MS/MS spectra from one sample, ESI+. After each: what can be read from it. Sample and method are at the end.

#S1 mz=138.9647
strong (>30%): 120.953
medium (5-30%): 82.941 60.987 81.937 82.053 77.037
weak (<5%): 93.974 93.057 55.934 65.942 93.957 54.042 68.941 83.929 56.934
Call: Likely inorganic or metal-containing ion. (p = 0.80).

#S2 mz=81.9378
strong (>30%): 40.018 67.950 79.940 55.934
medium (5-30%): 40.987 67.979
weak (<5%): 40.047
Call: Likely inorganic or metal-containing ion. (p = 0.80).

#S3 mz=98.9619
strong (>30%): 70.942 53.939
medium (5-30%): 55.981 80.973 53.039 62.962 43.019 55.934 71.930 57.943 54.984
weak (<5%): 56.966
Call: Likely inorganic or metal-containing ion. (p = 0.80).

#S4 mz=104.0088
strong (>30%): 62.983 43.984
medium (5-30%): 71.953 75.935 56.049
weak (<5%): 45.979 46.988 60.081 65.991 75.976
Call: Likely inorganic or metal-containing ion. (p = 0.80).

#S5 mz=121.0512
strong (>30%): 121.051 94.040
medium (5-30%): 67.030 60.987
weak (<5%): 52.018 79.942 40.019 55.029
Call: Likely Purine, c1ncc2nc[nH]c2n1 (C5H4N4, [M+H]+). Class: Diazines. (p = 0.80).
Peaks: 121.051 = C5H5N4+ (precursor); 94.040 = C4H4N3+ loss of HCN; 67.030 = C3H3N2+ loss of C2H2N2; 52.018 = C3H2N+ loss of C2H3N3
Ranked candidates for C5H4N4 [M+H]+: Purine, c1ncc2nc[nH]c2n1: 80%; 4-aminopyrimidine-5-carbonitrile, N#Cc1cncnc1N: 4%; 1H-pyrrolo[2,3-d]imidazol-5-imine, N=C1C=c2[nH]cnc2=N1: 3%; not listed: 13%

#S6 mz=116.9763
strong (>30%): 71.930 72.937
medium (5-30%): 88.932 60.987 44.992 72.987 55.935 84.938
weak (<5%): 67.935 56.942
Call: Likely inorganic or metal-containing ion. (p = 0.80).

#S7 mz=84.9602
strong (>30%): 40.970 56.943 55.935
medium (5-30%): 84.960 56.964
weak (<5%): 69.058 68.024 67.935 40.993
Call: Likely inorganic or metal-containing ion. (p = 0.80).

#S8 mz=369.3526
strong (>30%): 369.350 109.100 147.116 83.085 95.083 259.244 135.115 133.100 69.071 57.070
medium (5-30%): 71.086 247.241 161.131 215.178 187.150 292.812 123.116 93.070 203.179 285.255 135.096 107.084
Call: Composition C27H45+; not identified further. This scan alone may not settle the call.

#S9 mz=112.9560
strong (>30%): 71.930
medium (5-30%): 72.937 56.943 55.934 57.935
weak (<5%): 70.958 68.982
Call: Likely inorganic or metal-containing ion. (p = 0.80).

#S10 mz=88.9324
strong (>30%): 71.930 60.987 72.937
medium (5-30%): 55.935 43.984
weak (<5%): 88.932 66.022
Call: Likely inorganic or metal-containing ion. (p = 0.80).

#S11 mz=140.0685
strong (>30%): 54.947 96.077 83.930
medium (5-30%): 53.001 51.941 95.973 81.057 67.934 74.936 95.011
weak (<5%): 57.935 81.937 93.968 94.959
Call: Best ion formula, uncertain: C5H11NNaO2+. The call may need more than this one scan. Some main peaks are unassigned, so the spectrum may be mixed.

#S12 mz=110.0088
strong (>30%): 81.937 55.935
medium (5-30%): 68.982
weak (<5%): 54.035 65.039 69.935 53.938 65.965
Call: Likely inorganic or metal-containing ion. (p = 0.80).

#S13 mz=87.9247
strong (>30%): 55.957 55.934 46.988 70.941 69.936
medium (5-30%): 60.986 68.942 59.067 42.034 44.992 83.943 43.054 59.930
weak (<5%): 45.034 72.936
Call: Likely inorganic or metal-containing ion. (p = 0.80).

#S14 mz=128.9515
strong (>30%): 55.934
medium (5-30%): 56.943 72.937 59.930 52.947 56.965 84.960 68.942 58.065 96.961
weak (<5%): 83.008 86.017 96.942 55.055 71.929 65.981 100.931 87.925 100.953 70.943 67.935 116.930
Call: Likely inorganic or metal-containing ion. (p = 0.80).

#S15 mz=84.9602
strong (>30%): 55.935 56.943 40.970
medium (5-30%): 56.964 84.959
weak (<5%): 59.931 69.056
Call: Likely inorganic or metal-containing ion. (p = 0.80).

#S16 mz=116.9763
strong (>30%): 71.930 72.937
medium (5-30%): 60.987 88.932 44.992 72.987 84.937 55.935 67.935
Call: Likely inorganic or metal-containing ion. (p = 0.80).

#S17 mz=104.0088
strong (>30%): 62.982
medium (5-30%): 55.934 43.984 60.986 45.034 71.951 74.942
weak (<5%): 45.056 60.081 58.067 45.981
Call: Likely inorganic or metal-containing ion. (p = 0.80).

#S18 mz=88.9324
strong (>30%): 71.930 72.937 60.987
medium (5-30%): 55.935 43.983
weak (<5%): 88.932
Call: Likely inorganic or metal-containing ion. (p = 0.80).

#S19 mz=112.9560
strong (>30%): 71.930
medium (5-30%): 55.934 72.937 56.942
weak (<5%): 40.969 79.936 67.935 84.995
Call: Likely inorganic or metal-containing ion. (p = 0.80).

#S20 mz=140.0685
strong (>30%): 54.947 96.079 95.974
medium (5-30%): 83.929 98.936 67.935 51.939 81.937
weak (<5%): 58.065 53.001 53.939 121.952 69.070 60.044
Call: Best ion formula, uncertain: C5H11NNaO2+. The call may need more than this one scan. Some main peaks are unassigned, so the spectrum may be mixed.

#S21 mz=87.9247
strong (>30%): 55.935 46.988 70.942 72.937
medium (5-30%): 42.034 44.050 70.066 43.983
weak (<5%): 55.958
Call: Likely inorganic or metal-containing ion. (p = 0.80).

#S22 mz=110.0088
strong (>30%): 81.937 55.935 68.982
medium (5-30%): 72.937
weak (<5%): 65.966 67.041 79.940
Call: Likely inorganic or metal-containing ion. (p = 0.80).

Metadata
Sample origin: Homo sapiens
Acquired on: 6545 Q-TOF LC/MS
This injection: dose: 50 uL injection
Title: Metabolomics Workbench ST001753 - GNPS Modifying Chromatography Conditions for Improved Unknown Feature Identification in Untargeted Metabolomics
